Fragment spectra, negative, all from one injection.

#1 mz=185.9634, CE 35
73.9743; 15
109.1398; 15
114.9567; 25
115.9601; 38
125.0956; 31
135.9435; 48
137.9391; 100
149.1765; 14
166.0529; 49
Reads as inorganic or metal-containing ion. Retention 23.1 min.

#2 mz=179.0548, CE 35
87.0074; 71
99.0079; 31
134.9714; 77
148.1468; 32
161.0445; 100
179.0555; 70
Ion formula probably C6H11O6-. Retention 23.2 min.

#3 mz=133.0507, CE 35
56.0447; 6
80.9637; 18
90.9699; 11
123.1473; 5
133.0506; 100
Ion formula probably C5H9O4-. Retention 22.9 min.

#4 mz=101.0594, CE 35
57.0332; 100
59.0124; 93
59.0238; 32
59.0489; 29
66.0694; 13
Precursor loses C2H2O to 59.0489, C3H6 to 59.0124. Formula: undetermined. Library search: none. Retention 23.2 min.

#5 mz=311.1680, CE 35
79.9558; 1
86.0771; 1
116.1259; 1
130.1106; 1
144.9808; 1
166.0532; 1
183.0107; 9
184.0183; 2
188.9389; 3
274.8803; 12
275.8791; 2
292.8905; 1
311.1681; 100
Likely formula C17H28O3S ([M-H]-, ion C17H27O3S-). Retention 22.9 min.

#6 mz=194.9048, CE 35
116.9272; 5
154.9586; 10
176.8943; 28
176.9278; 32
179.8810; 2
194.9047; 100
Reads as inorganic or metal-containing ion. This scan alone may not settle the call. Retention 22.9 min.

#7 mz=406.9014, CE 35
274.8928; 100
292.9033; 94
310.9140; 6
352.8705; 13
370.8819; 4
Reads as inorganic or metal-containing ion. Retention 23.0 min.

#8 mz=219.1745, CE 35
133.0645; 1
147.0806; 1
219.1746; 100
Ion formula probably C15H23O-. Retention 23.0 min.

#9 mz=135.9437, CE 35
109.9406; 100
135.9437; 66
Reads as inorganic or metal-containing ion. This scan alone may not settle the call. Retention 23.0 min.

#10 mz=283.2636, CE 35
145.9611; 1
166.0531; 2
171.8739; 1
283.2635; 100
The ion is C18H35O2-. Retention 23.1 min.

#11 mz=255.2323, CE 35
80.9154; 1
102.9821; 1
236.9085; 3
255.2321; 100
Ion formula probably C16H31O2-. Retention 23.3 min.

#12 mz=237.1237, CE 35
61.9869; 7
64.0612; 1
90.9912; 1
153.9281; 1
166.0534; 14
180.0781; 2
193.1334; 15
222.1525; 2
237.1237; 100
Ion formula probably C12H17N2O3-. This scan alone may not settle the call. Retention 23.0 min.

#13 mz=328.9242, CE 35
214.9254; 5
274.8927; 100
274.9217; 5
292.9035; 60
Reads as inorganic or metal-containing ion. Retention 23.0 min.

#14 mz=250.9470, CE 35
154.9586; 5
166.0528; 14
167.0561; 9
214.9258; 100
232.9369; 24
Reads as inorganic or metal-containing ion. Retention 23.1 min.

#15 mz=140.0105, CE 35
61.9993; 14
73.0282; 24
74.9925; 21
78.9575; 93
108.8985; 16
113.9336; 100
Reads as inorganic or metal-containing ion. The spectrum may be mixed. Retention 23.2 min.

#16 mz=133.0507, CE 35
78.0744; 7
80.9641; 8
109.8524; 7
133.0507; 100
Ion formula probably C5H9O4-. Retention 23.3 min.

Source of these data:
Source: Mus musculus
Mass spectrometer: Thermo Q Exactive Orbitrap
Study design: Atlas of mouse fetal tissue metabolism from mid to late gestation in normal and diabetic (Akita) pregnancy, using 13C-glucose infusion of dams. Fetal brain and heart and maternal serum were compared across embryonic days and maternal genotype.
Treatment: 13C-glucose infusion of dam for 3 hours
Health: normal pregnancy (euglycemic)
Material: fetal brain
Genotype: wild type dam
Time: embryonic day 15
Title: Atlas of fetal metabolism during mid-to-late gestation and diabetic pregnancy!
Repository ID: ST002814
